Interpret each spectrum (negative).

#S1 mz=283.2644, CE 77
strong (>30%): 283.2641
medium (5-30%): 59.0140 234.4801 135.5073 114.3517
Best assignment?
Ion formula C18H35O2-; adduct and structure open. This scan alone may not settle the call. Elutes at 621 s.

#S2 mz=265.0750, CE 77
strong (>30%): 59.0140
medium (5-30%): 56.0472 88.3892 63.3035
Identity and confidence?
Tentative composition C10H17O6S-. This scan alone may not settle the call. Elutes at 622 s.
Peak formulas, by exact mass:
  59.0140 C2H3O2-

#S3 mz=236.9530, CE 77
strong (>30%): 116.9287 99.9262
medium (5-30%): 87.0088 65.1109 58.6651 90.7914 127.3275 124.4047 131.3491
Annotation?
Likely inorganic or metal-containing ion. This scan alone may not settle the call. Elutes at 622 s.

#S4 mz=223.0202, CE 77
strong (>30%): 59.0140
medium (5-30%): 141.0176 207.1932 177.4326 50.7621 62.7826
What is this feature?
Reads as salt cluster ion (C6H9O6Na2-). Elutes at 622 s.

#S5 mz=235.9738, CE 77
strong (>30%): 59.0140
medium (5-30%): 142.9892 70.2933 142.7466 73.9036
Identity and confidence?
Likely inorganic or metal-containing ion. This scan alone may not settle the call. Elutes at 622 s.

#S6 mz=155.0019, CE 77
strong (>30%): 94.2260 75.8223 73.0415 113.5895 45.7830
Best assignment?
Tentative composition C3H7O5S-. This scan alone may not settle the call. Much of the strong signal is not assigned to this ion. Elutes at 623 s.

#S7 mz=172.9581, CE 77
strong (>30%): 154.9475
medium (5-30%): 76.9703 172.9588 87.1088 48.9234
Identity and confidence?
Likely inorganic or metal-containing ion. Elutes at 623 s.

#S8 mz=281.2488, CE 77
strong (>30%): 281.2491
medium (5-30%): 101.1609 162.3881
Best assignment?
Ion formula C18H33O2-; adduct and structure open. This scan alone may not settle the call. Elutes at 624 s.

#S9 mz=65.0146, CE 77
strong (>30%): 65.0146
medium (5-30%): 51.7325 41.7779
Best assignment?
Tentative composition C3HN2-. This scan alone may not settle the call. Elutes at 624 s.

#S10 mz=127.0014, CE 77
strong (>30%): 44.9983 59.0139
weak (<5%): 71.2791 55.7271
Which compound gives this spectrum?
Reads as salt cluster ion (C3H4O4Na-). Elutes at 624 s.

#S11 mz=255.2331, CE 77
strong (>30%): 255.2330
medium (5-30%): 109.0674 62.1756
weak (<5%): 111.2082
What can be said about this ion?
Tentative composition C16H31O2-. This scan alone may not settle the call. Elutes at 624 s.

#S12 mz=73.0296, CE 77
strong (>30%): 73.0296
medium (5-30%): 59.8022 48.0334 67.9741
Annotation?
Ion formula C3H5O2-; adduct and structure open. This scan alone may not settle the call. Elutes at 624 s.

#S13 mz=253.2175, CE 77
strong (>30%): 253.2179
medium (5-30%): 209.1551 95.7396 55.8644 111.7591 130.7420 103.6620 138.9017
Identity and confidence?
Ion formula C16H29O2-; adduct and structure open. This scan alone may not settle the call. Elutes at 625 s.

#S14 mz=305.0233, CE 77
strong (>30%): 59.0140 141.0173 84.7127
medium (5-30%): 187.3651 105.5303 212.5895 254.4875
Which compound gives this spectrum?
Reads as salt cluster ion (C8H12O8Na3-). Elutes at 626 s.

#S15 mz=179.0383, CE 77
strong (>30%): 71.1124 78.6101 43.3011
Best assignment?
Tentative composition C6H11O4S-. This scan alone may not settle the call. Much of the strong signal is not assigned to this ion. Elutes at 626 s.

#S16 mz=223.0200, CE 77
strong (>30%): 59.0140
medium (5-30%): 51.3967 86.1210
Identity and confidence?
Reads as salt cluster ion (C6H9O6Na2-). This scan alone may not settle the call. Elutes at 626 s.

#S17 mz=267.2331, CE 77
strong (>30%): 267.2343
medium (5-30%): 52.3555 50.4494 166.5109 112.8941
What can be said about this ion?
Ion formula C17H31O2-; adduct and structure open. This scan alone may not settle the call. Elutes at 626 s.

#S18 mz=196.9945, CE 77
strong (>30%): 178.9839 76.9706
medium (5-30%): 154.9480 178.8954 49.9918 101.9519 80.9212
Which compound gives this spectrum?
Likely inorganic or metal-containing ion. Elutes at 626 s.

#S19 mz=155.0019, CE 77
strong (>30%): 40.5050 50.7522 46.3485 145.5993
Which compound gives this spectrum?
Tentative composition C3H7O5S-. This scan alone may not settle the call. Elutes at 627 s.

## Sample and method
Organism or sample type: Escherichia coli
Instrument: Thermo Orbitrap Exploris 240
Preparation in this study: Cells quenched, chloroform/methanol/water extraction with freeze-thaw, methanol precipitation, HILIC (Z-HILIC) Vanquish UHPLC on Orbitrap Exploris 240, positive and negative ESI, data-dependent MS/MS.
Sample metadata: time: 4 h; strain: clinical isolate; material: bacterial cell pellet; treatment: untreated growth control
Title: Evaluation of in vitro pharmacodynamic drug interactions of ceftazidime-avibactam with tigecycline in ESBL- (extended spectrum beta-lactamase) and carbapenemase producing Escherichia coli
